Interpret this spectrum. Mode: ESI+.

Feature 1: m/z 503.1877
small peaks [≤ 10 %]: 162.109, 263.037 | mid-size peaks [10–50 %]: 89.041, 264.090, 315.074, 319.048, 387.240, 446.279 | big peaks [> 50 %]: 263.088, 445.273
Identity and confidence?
Composition C24H32NaO10+; not identified further. This ion alone may not settle the call. Observed at 4.7 min.

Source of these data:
Organism or sample type: Homo sapiens
Acquired on: maXis
Run details: material: plasma
Study: S aureus infection biomarkers
Repository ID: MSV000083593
